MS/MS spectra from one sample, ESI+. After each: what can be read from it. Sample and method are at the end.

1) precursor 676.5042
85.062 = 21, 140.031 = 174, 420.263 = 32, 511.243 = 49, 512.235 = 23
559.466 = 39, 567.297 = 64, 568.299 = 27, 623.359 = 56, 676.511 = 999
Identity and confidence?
Unknown. Elutes at 3.9 min.

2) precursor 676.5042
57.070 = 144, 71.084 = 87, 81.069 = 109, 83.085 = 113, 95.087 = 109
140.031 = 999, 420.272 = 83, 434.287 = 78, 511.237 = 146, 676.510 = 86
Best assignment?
Fragments with one fitting formula: 95.087 C7H11+, 83.085 C6H11+, 71.084 C5H11+, 57.070 C4H9+. Elutes at 3.9 min.

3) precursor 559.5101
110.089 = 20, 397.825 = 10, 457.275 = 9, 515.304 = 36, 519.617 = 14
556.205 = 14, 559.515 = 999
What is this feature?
The ion is C34H68N2NaO2+. This ion alone may not settle the call. Elutes at 3.9 min.

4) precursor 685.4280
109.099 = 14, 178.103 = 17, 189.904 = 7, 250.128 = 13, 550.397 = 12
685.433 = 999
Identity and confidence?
The ion is C42H63NaO4P+. This ion alone may not settle the call. Elutes at 3.9 min.

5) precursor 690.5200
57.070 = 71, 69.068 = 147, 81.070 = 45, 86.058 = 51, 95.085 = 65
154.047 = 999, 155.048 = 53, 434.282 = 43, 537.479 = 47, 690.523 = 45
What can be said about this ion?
Fragments with one fitting formula: 86.058 C4H8NO+, 69.068 C5H9+, 57.070 C4H9+. Elutes at 3.9 min.

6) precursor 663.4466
402.218 = 67, 439.195 = 83, 439.216 = 54, 495.263 = 204 (C30H40O4P+), 551.325 = 431 (C34H48O4P+)
552.319 = 48, 607.387 = 753 (C38H56O4P+ (loss of C4H8)), 608.393 = 322, 609.404 = 64 (C38H58O4P+ (loss of C4H6)), 663.452 = 999 (C42H64O4P+ (precursor))
Identity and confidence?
[M+H]+ of C42H63O4P, probably Tris(2,4-di-tert-butylphenyl)phosphate, CC(C)(C)c1ccc(OP(=O)(Oc2ccc(C(C)(C)C)cc2C(C)(C)C)Oc2ccc(C(C)(C)C)cc2C(C)(C)C)c(C(C)(C)C)c1. (p = 0.85). Elutes at 3.9 min.
Candidates for C42H63O4P [M+H]+, with the chance of each: Tris(2,4-di-tert-butylphenyl)phosphate, CC(C)(C)c1ccc(OP(=O)(Oc2ccc(C(C)(C)C)cc2C(C)(C)C)Oc2ccc(C(C)(C)C)cc2C(C)(C)C)c(C(C)(C)C)c1: 0.85; other: 0.15

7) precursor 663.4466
57.070 = 79 (C4H9+ (*C(C)(C)C)), 439.196 = 95, 495.264 = 264 (C30H40O4P+), 496.261 = 72, 551.324 = 380 (C34H48O4P+)
552.324 = 277, 607.386 = 924 (C38H56O4P+ (loss of C4H8)), 608.392 = 615, 609.403 = 100 (C38H58O4P+ (loss of C4H6)), 663.452 = 999 (C42H64O4P+ (precursor))
Best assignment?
[M+H]+ of C42H63O4P, probably Tris(2,4-di-tert-butylphenyl)phosphate, CC(C)(C)c1ccc(OP(=O)(Oc2ccc(C(C)(C)C)cc2C(C)(C)C)Oc2ccc(C(C)(C)C)cc2C(C)(C)C)c(C(C)(C)C)c1. (p = 0.87). Elutes at 3.8 min.
Candidates for C42H63O4P [M+H]+, with the chance of each: Tris(2,4-di-tert-butylphenyl)phosphate, CC(C)(C)c1ccc(OP(=O)(Oc2ccc(C(C)(C)C)cc2C(C)(C)C)Oc2ccc(C(C)(C)C)cc2C(C)(C)C)c(C(C)(C)C)c1: 0.87; other: 0.13

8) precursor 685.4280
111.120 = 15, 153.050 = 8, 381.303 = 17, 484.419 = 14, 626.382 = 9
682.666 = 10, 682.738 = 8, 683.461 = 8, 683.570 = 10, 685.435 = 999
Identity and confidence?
Ion formula probably C42H63NaO4P+. This ion alone may not settle the call. Elutes at 3.9 min.

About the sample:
Sample origin: Antarctic bacteria
Instrument: Agilent QTOF
Sample: treatment: untreated control; medium: CGA
Data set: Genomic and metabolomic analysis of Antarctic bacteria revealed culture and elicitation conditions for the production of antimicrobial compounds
